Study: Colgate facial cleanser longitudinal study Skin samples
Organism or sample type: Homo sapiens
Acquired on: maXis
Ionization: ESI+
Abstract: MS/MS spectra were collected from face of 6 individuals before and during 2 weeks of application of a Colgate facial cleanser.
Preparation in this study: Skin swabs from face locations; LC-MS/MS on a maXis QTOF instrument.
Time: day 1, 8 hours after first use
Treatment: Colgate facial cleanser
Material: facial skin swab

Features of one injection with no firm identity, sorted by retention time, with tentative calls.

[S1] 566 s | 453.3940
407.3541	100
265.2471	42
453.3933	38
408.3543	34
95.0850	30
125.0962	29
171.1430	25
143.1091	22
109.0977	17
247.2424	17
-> Tentative composition C28H53O4+.
Assigned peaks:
- 453.3933 precursor
- 407.3541 C26H47O3+ (loss of C2H6O)
- 247.2424 C18H31+
- 125.0962 C8H13O+
- 95.0850 C7H11+
Possible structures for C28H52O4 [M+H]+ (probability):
- CCCCCCCCC=CCCCCCCCC(=O)OCCCCCCCC(=O)OCC (in silico): 0.05
- dimethyl hexacos-13-enedioate, COC(=O)CCCCCCCCCCCC=CCCCCCCCCCCCC(=O)OC: 0.05
- other: 0.90

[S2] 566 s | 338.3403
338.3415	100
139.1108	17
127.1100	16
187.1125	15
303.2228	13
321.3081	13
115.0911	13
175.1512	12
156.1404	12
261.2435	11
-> Tentative composition C22H44NO+.

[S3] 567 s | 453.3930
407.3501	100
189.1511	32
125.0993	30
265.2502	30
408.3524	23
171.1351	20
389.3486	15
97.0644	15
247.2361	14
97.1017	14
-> Tentative composition C28H53O4+.

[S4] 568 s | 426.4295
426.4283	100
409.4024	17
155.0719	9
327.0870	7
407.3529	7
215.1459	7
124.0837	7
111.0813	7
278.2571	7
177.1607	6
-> Tentative composition C27H56NO2+.

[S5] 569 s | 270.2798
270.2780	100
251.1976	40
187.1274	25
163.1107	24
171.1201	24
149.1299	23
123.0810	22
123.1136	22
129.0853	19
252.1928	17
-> Tentative composition C17H36NO+. A better scan would help confirm this. Some main peaks are unassigned, so the spectrum may be mixed.

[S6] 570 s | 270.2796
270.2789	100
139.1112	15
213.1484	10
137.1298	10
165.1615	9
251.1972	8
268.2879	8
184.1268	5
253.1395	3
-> Tentative composition C17H36NO+. A better scan would help confirm this.

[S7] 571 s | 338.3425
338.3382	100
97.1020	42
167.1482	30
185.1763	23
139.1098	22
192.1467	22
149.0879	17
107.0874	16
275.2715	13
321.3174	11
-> Likely formula C22H43NO ([M+H]+, ion C22H44NO+).

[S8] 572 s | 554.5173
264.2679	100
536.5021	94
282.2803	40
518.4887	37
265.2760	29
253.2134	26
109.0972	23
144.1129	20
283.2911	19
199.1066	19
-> Tentatively the lipid Cer 34:1;O3 (C34H67NO4, [M+H]+).
Assigned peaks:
- 536.5021 C34H66NO3+ (loss of H2O)
- 518.4887 C34H64NO2+ (loss of 2 H2O)
- 282.2803 C18H36NO+
- 264.2679 C18H34N+
- 253.2134 C16H29O2+

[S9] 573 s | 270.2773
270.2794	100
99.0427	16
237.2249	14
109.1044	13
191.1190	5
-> The ion is C17H36NO+. A better scan would help confirm this.

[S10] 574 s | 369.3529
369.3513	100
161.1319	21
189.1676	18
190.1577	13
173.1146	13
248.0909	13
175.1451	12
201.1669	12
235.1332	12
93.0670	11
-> The ion is C27H45+. A better scan would help confirm this.

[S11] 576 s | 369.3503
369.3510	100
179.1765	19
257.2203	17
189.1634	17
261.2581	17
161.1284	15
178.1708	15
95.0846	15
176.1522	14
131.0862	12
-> The ion is C27H45+. A better scan would help confirm this.

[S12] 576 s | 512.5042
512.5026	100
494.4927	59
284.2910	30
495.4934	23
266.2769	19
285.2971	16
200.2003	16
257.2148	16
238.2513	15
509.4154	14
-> Likely formula C32H65NO3 ([M+H]+, ion C32H66NO3+).

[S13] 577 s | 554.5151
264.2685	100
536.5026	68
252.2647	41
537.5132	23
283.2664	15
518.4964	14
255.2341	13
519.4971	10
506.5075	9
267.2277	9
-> Likely formula C34H67NO4 ([M+H]+, ion C34H68NO4+). Class: Sphingolipids.
Assigned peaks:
- 536.5026 C34H66NO3+ (loss of H2O)
- 264.2685 C18H34N+

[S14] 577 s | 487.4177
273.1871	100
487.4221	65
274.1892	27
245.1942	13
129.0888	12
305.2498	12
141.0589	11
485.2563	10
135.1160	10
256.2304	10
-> Small ions: 135.1160 C10H15+. Formula candidates: C29H59O3S+ (score 0.39, explains 45%).

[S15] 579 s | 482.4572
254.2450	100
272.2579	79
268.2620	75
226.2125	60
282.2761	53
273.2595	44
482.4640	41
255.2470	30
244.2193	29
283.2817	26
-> Likely formula C30H59NO3 ([M+H]+, ion C30H60NO3+). A better scan would help confirm this.
Assigned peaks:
- 282.2761 C18H36NO+
- 272.2579 C16H34NO2+
- 268.2620 C17H34NO+
- 254.2450 C16H32NO+

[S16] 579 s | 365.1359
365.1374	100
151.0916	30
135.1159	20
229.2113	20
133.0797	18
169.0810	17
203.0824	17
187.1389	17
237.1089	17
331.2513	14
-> Tentative composition C20H22NaO5+. This ion alone may not settle the call.

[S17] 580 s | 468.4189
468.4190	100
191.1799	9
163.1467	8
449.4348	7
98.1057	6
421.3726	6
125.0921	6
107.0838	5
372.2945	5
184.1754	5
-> Unassigned.

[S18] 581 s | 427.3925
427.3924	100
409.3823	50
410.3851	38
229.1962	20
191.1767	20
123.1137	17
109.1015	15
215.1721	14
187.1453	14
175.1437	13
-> The ion is C30H51O+.

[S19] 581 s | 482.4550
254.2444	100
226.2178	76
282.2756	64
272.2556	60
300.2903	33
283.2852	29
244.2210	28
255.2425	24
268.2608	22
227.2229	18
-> The ion is C30H60NO3+. A better scan would help confirm this.

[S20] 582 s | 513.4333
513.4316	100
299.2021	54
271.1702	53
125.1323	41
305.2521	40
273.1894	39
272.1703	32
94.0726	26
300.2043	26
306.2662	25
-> Small ions: 125.1323 C9H17+.

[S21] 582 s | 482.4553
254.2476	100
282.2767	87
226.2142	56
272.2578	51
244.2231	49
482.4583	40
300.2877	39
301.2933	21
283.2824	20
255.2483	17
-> Likely formula C30H59NO3 ([M+H]+, ion C30H60NO3+). Class: Fatty Acyls. A better scan would help confirm this.
Assigned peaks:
- 482.4583 precursor
- 300.2877 C18H38NO2+ (loss of C12H22O)
- 282.2767 C18H36NO+
- 272.2578 C16H34NO2+
- 254.2476 C16H32NO+
- 226.2142 C14H28NO+

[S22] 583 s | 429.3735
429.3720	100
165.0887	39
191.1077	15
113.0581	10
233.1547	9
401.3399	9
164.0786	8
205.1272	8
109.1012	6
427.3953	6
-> Tentative composition C29H49O2+.

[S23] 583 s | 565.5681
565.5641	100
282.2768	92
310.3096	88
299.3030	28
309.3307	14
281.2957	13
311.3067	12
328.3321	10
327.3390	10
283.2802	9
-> [M+H]+ of C36H72N2O2; probably N-[2-(hexadecanoylamino)ethyl]octadecanamide, CCCCCCCCCCCCCCCCCC(=O)NCCNC(=O)CCCCCCCCCCCCCCC or a near isomer.
Assigned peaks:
- 565.5641 precursor
- 311.3067 C19H39N2O+
- 310.3096 C20H40NO+
- 299.3030 C18H39N2O+
- 282.2768 C18H36NO+
- 281.2957 C18H37N2+
Possible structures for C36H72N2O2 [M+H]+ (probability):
- N-[2-(hexadecanoylamino)ethyl]octadecanamide, CCCCCCCCCCCCCCCCCC(=O)NCCNC(=O)CCCCCCCCCCCCCCC: 0.70
- other: 0.30

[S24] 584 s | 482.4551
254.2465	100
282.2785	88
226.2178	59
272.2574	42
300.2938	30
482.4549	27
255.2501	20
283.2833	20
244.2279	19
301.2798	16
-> Likely formula C30H59NO3 ([M+H]+, ion C30H60NO3+). A better scan would help confirm this.
Assigned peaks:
- 482.4549 precursor
- 282.2785 C18H36NO+
- 272.2574 C16H34NO2+
- 254.2465 C16H32NO+
- 244.2279 C14H30NO2+

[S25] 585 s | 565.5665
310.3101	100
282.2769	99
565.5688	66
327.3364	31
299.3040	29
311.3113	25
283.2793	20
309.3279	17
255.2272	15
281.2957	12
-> [M+H]+ of C36H72N2O2; probably N-[2-(hexadecanoylamino)ethyl]octadecanamide, CCCCCCCCCCCCCCCCCC(=O)NCCNC(=O)CCCCCCCCCCCCCCC or a near isomer.
Assigned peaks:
- 565.5688 precursor
- 327.3364 C20H43N2O+
- 310.3101 C20H40NO+
- 309.3279 C20H41N2+
- 299.3040 C18H39N2O+
- 282.2769 C18H36NO+
- 281.2957 C18H37N2+
Possible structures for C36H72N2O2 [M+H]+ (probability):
- N-[2-(hexadecanoylamino)ethyl]octadecanamide, CCCCCCCCCCCCCCCCCC(=O)NCCNC(=O)CCCCCCCCCCCCCCC: 0.71
- other: 0.29

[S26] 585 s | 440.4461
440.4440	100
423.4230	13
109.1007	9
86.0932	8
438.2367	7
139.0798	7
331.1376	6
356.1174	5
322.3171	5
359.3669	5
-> Tentative composition C28H58NO2+.

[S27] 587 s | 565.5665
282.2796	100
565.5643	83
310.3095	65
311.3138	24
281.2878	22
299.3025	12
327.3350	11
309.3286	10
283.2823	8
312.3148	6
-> [M+H]+ of C36H72N2O2; a weak lead is N-[2-(hexadecanoylamino)ethyl]octadecanamide, CCCCCCCCCCCCCCCCCC(=O)NCCNC(=O)CCCCCCCCCCCCCCC or something close to it.
Assigned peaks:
- 565.5643 precursor
- 327.3350 C20H43N2O+
- 310.3095 C20H40NO+
- 299.3025 C18H39N2O+
- 282.2796 C18H36NO+
Possible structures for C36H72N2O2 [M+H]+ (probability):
- N-[2-(hexadecanoylamino)ethyl]octadecanamide, CCCCCCCCCCCCCCCCCC(=O)NCCNC(=O)CCCCCCCCCCCCCCC: 0.60
- other: 0.40

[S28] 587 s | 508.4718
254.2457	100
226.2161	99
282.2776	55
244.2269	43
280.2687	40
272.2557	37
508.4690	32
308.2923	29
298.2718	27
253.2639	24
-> Tentative composition C32H62NO3+.
Assigned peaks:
- 508.4690 precursor
- 308.2923 C20H38NO+
- 298.2718 C18H36NO2+
- 282.2776 C18H36NO+
- 272.2557 C16H34NO2+
- 254.2457 C16H32NO+
- 244.2269 C14H30NO2+
- 226.2161 C14H28NO+
Possible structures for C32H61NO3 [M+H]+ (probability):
- 2-acetamidododecyl octadec-9-enoate, CCCCCCCCC=CCCCCCCCC(=O)OCC(CCCCCCCCCC)NC(C)=O: 0.06
- CCCCCCCCC=CCCCCCCCC(=O)OC(C)(C)CCCCCCCCCNC(C)=O (in silico): 0.04
- other: 0.90

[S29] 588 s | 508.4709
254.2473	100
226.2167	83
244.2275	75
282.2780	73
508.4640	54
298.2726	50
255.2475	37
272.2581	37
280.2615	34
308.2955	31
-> Formula candidates: C32H62NO3+ (score 0.71, explains 67%). Assuming C32H62NO3+: fragment formulas: 308.2955 C20H38NO+, 298.2726 C18H36NO2+, 282.2780 C18H36NO+, 280.2615 C18H34NO+, 272.2581 C16H34NO2+, 254.2473 C16H32NO+, 244.2275 C14H30NO2+, 226.2167 C14H28NO+.

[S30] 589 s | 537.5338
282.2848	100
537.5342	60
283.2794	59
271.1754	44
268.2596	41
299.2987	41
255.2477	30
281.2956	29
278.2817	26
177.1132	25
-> Tentative composition C34H69N2O2+. Some main peaks are unassigned, so the spectrum may be mixed.

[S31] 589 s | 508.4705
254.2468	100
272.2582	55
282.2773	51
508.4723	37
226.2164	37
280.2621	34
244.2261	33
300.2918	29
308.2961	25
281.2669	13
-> Tentative composition C32H62NO3+.
Assigned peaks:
- 508.4723 precursor
- 308.2961 C20H38NO+
- 282.2773 C18H36NO+
- 280.2621 C18H34NO+
- 272.2582 C16H34NO2+
- 254.2468 C16H32NO+
- 244.2261 C14H30NO2+
- 226.2164 C14H28NO+

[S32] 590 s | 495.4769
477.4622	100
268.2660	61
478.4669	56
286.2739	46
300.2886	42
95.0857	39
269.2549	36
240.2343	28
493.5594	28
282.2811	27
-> Tentative composition C32H63O3+. Some main peaks are unassigned, so the spectrum may be mixed.

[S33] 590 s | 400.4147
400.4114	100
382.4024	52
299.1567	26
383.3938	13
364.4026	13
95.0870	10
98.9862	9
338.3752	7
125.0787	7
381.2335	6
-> The ion is C25H54NO2+.

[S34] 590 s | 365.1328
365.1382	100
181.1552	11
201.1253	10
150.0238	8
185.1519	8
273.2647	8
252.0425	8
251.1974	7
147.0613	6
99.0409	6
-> Tentative composition C20H22NaO5+. This ion alone may not settle the call.
